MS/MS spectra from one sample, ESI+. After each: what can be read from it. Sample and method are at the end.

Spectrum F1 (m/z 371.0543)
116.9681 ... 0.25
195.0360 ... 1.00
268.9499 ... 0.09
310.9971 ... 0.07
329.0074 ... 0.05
Reads as metal adduct ion. (p = 0.78). Elutes at 18.5 min.

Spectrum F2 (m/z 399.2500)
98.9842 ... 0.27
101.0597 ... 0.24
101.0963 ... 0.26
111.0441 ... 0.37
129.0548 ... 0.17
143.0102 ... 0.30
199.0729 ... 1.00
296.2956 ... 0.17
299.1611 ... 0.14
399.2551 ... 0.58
Formula candidates: C18H40O7P+ 0.77; C23H36NaO4+ 0.16. If right, neutral C18H39O7P, [M+H]+. Assuming C18H40O7P+: main product ions: 299.1611 C12H28O6P+, 199.0729 C6H16O5P+, 143.0102 C2H8O5P+, 129.0548 C6H9O3+, 111.0441 C6H7O2+, 101.0963 C6H13O+, 101.0597 C5H9O2+, 98.9842 H4O4P+. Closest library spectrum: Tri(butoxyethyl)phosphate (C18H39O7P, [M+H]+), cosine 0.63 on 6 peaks; too weak to name it. Elutes at 18.9 min.

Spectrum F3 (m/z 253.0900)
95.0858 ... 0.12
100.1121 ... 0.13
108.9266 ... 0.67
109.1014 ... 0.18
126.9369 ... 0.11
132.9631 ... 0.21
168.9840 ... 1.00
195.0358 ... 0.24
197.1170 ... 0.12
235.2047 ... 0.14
By mass alone: 109.1014 C8H13+, 95.0858 C7H11+. No confident formula. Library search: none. Elutes at 15.7 min.

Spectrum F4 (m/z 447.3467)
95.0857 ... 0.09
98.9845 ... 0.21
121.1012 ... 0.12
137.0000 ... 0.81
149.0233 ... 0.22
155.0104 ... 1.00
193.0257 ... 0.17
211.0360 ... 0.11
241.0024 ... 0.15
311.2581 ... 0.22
Ion formula probably C28H47O4+. A better scan would help confirm this. Much of the strong signal is not assigned to this ion. Elutes at 11.3 min.

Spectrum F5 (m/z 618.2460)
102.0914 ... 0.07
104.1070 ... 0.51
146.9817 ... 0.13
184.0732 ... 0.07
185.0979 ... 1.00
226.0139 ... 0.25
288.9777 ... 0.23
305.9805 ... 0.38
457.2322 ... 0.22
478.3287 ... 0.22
By mass alone: 104.1070 C5H14NO+, 102.0914 C5H12NO+. No confident formula. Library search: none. Elutes at 17.7 min.

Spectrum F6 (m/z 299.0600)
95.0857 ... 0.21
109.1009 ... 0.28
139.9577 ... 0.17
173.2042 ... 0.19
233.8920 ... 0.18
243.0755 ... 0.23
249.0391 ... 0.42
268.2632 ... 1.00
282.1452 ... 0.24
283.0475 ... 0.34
By mass alone: 109.1009 C8H13+, 95.0857 C7H11+. No confident formula. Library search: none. Elutes at 15.1 min.

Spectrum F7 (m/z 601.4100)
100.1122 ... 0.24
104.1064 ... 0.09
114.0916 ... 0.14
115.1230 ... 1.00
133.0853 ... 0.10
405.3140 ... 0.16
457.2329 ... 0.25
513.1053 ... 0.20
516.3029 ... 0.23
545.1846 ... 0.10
By mass alone: 115.1230 C6H15N2+, 114.0916 C6H12NO+, 104.1064 C5H14NO+, 100.1122 C6H14N+. No confident formula. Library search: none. Elutes at 14.1 min.

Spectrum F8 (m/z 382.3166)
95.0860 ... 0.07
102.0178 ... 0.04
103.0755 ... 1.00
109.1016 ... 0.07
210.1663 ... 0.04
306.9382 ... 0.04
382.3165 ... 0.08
By mass alone: 109.1016 C8H13+, 103.0755 C5H11O2+, 95.0860 C7H11+. No confident formula. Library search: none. Elutes at 18.3 min.

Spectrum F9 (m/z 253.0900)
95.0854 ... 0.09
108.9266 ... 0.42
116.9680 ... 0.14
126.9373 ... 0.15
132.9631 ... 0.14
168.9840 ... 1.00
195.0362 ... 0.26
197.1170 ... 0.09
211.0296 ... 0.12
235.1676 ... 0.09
By mass alone: 95.0854 C7H11+. No confident formula. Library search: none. Elutes at 17.7 min.

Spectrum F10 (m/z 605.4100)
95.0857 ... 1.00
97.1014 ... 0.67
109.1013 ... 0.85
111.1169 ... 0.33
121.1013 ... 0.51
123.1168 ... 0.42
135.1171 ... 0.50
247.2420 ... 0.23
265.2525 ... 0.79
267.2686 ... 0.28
By mass alone: 135.1171 C10H15+, 123.1168 C9H15+, 121.1013 C9H13+, 111.1169 C8H15+, 109.1013 C8H13+, 97.1014 C7H13+, 95.0857 C7H11+. Formula candidates: C41H53N2O2+ 0.09. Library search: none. Elutes at 14.2 min.

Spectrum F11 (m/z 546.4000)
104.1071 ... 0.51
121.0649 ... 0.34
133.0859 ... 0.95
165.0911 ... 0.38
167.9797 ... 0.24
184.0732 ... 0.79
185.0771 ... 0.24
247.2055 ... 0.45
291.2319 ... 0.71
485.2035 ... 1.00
By mass alone: 133.0859 C6H13O3+, 121.0649 C8H9O+, 104.1071 C5H14NO+. No confident formula. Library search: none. Elutes at 15.6 min.

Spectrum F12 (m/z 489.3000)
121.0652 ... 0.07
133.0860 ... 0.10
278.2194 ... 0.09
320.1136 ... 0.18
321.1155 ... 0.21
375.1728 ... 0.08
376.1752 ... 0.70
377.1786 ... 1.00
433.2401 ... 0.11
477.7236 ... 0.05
By mass alone: 133.0860 C6H13O3+, 121.0652 C8H9O+. No confident formula. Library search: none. Elutes at 13.0 min.

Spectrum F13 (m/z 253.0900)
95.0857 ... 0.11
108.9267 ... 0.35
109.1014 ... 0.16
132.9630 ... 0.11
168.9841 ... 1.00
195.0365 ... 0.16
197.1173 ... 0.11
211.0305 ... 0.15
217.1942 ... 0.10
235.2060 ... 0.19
By mass alone: 109.1014 C8H13+, 95.0857 C7H11+. No confident formula. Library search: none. Elutes at 13.6 min.

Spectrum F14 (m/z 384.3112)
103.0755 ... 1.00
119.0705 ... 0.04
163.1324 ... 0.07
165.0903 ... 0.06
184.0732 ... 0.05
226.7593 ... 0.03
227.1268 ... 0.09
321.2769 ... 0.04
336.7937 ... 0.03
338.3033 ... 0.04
Formula candidates: C22H42NO4+ 0.91. If right, neutral C22H41NO4, [M+H]+. Assuming C22H42NO4+: main product ions: 165.0903 C10H13O2+, 163.1324 C8H19O3+, 103.0755 C5H11O2+. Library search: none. Elutes at 13.5 min.

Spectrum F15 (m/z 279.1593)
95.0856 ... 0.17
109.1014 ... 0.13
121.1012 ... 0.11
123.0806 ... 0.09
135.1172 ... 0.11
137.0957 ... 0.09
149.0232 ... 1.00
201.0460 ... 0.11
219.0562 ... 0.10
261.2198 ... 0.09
Ion C16H23O4+, likely [M+H]+ of C16H22O4; structure open. Likely class: Benzene and substituted derivatives. (p = 0.83). Elutes at 18.2 min.
Chance of each structure for C16H22O4 [M+H]+: Dibutyl phthalate, CCCCOC(=O)c1ccccc1C(=O)OCCCC, p=0.09; Diisobutyl phthalate, CC(C)COC(=O)c1ccccc1C(=O)OCC(C)C, p=0.03; other, p=0.88
Peaks: 149.0232: C8H5O3+; 137.0957: C9H13O+; 135.1172: C10H15+; 123.0806: C8H11O+; 121.1012: C9H13+; 109.1014: C8H13+; 95.0856: C7H11+

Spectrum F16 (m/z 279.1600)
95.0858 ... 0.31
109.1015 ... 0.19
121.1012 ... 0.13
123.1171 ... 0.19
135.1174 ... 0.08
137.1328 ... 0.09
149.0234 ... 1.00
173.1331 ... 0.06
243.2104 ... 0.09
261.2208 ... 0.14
Ion C16H23O4+, likely [M+H]+ of C16H22O4; structure open. Likely class: Benzene and substituted derivatives. A better scan would help confirm this. (p = 0.84). Elutes at 11.2 min.
Chance of each structure for C16H22O4 [M+H]+: Dibutyl phthalate, CCCCOC(=O)c1ccccc1C(=O)OCCCC, p=0.30; Diisobutyl phthalate, CC(C)COC(=O)c1ccccc1C(=O)OCC(C)C, p=0.05; other, p=0.65
Peaks: 173.1331: C13H17+; 149.0234: C8H5O3+; 137.1328: C10H17+; 135.1174: C10H15+; 123.1171: C9H15+; 121.1012: C9H13+; 109.1015: C8H13+; 95.0858: C7H11+

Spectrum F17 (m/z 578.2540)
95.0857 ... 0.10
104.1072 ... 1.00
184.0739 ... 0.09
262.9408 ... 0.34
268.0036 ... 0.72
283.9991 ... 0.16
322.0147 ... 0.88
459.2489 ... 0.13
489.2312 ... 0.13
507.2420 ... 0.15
By mass alone: 104.1072 C5H14NO+, 95.0857 C7H11+. No confident formula. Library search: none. Elutes at 17.9 min.

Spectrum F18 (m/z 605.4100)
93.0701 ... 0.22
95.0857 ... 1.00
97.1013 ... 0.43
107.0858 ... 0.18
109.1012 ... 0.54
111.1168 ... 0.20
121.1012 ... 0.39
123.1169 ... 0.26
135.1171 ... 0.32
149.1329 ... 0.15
By mass alone: 149.1329 C11H17+, 135.1171 C10H15+, 123.1169 C9H15+, 121.1012 C9H13+, 111.1168 C8H15+, 109.1012 C8H13+, 107.0858 C8H11+, 97.1013 C7H13+, 95.0857 C7H11+, 93.0701 C7H9+. Formula candidates: C41H53N2O2+ 0.18. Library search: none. Elutes at 11.8 min.

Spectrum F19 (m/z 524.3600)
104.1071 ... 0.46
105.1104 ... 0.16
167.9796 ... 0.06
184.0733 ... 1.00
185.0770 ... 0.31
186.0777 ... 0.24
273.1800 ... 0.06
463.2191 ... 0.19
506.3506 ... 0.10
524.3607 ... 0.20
Ion formula probably C26H53NO7P+. The selected precursor is its M+2 isotope peak. (p = 0.75). Elutes at 19.0 min.

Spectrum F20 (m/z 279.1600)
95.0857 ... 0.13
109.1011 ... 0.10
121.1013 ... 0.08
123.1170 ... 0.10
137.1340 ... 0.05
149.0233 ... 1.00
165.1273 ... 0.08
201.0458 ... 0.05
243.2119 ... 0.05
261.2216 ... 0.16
Ion C16H23O4+, likely [M+H]+ of C16H22O4; structure open. Likely class: Benzene and substituted derivatives. (p = 0.89). Elutes at 12.3 min.
Chance of each structure for C16H22O4 [M+H]+: Dibutyl phthalate, CCCCOC(=O)c1ccccc1C(=O)OCCCC, p=0.30; Diisobutyl phthalate, CC(C)COC(=O)c1ccccc1C(=O)OCC(C)C, p=0.07; MEHP, CCCCC(CC)COC(=O)c1ccccc1C(=O)O, p=0.05; other, p=0.58
Peaks: 165.1273: C11H17O+; 149.0233: C8H5O3+; 123.1170: C9H15+; 121.1013: C9H13+; 109.1011: C8H13+; 95.0857: C7H11+

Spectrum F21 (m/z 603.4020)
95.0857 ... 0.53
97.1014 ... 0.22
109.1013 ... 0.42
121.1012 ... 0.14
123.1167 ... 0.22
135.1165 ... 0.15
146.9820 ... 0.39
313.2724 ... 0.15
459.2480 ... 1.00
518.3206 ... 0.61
By mass alone: 135.1165 C10H15+, 123.1167 C9H15+, 121.1012 C9H13+, 109.1013 C8H13+, 97.1014 C7H13+, 95.0857 C7H11+. No confident formula. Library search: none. Elutes at 16.6 min.

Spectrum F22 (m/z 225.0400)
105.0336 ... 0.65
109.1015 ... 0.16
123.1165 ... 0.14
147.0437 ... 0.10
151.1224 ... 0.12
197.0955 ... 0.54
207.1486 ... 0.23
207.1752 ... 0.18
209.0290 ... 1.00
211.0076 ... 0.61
No confident formula. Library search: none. Elutes at 15.3 min.

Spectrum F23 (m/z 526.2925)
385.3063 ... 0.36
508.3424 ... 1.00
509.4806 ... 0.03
Ion formula C27H45NO7P+; adduct and structure open. A better scan would help confirm this. Much of the strong signal is not assigned to this ion. Elutes at 15.2 min.

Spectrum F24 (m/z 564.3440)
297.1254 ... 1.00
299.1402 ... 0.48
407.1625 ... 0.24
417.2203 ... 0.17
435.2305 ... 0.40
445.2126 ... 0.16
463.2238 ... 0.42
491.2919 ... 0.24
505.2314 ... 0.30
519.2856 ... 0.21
Neutral losses: C2H7N to 519.2856. No confident formula. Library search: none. Elutes at 12.4 min.

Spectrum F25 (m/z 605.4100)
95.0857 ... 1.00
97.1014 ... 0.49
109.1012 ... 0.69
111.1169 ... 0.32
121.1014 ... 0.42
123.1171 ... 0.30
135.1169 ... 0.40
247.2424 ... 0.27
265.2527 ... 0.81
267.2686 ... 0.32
By mass alone: 135.1169 C10H15+, 123.1171 C9H15+, 121.1014 C9H13+, 111.1169 C8H15+, 109.1012 C8H13+, 97.1014 C7H13+, 95.0857 C7H11+. Formula candidates: C41H53N2O2+ 0.09. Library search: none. Elutes at 12.9 min.

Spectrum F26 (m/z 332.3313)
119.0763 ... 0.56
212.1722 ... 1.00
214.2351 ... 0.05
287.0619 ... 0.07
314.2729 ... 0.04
Ion formula C23H42N+; adduct and structure open. A better scan would help confirm this. Much of the strong signal is not assigned to this ion. Elutes at 14.6 min.

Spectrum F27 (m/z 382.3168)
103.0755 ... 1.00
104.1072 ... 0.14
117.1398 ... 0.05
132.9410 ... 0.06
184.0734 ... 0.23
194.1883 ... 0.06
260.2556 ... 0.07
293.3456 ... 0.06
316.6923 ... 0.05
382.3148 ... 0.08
By mass alone: 104.1072 C5H14NO+, 103.0755 C5H11O2+. No confident formula. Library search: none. Elutes at 15.0 min.

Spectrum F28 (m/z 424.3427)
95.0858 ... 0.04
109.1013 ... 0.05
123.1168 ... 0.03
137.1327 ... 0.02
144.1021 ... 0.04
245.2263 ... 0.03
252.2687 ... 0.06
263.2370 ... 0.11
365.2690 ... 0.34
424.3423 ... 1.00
Ion formula probably C25H46NO4+. (p = 0.69). Elutes at 18.0 min.
Peaks: 424.3423: precursor; 365.2690: C22H37O4+ loss of C3H9N; 263.2370: C18H31O+; 252.2687: C17H34N+; 245.2263: C18H29+; 144.1021: C7H14NO2+; 137.1327: C10H17+; 123.1168: C9H15+; 109.1013: C8H13+; 95.0858: C7H11+

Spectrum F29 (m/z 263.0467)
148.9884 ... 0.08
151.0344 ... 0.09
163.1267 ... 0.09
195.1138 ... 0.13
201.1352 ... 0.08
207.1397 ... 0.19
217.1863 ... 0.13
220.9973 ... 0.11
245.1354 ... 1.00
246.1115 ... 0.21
Ion formula probably C13H12O4P+. A better scan would help confirm this. Much of the strong signal is not assigned to this ion. Elutes at 10.7 min.

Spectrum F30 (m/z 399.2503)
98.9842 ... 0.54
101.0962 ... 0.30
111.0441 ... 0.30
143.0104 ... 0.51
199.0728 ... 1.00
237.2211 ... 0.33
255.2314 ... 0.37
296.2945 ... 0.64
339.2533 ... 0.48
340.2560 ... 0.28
[M+H]+ of C18H39O7P; best candidate, uncertain: Tri(butoxyethyl)phosphate, CCCCOCCOP(=O)(OCCOCCCC)OCCOCCCC. Likely class: Organic phosphoric acids and derivatives. (p = 0.58). Elutes at 16.7 min.
Chance of each structure for C18H39O7P [M+H]+: Tri(butoxyethyl)phosphate, CCCCOCCOP(=O)(OCCOCCCC)OCCOCCCC, p=0.61; tris[1-(2-methylpropoxy)ethyl] phosphate, CC(C)COC(C)OP(=O)(OC(C)OCC(C)C)OC(C)OCC(C)C, p=0.11; other, p=0.28
Peaks: 255.2314: C16H31O2+; 237.2211: C16H29O+; 199.0728: C6H16O5P+; 143.0104: C2H8O5P+; 111.0441: C6H7O2+; 101.0962: C6H13O+; 98.9842: H4O4P+

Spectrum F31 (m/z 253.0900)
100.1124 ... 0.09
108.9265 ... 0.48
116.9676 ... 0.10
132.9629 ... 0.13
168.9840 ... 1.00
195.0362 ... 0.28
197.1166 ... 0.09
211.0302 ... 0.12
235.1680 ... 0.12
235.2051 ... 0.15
No confident formula. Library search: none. Elutes at 16.6 min.

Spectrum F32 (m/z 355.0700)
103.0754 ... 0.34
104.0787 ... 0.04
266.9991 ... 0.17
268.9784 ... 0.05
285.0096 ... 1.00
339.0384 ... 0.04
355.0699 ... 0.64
Reads as siloxane background ion. (p = 0.95). Elutes at 15.4 min.

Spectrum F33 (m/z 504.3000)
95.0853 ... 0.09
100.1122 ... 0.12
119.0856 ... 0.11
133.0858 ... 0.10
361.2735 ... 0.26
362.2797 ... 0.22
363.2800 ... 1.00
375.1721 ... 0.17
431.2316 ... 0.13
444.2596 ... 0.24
Neutral losses: C2H8NO4P to 363.2800. By mass alone: 119.0856 C9H11+, 100.1122 C6H14N+, 95.0853 C7H11+. No confident formula. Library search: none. Elutes at 15.8 min.

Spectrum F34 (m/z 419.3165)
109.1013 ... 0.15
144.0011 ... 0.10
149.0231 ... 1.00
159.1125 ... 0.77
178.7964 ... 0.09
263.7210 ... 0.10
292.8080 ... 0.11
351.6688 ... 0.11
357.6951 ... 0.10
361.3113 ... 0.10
Ion C26H43O4+, likely [M+H]+ of C26H42O4; structure open. Likely class: Benzene and substituted derivatives. A better scan would help confirm this. (p = 0.72). Elutes at 16.4 min.
Peaks: 361.3113: C24H41O2+ loss of C2H2O2; 149.0231: C8H5O3+; 109.1013: C8H13+

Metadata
Source: Mus musculus
Mass spectrometer: LTQ Orbitrap Velos
This injection: treatment: mock infection (PBS); time: 4 days; method: lipidomics LC-MS/MS positive mode, LTQ Orbitrap Velos; material: lung
Project: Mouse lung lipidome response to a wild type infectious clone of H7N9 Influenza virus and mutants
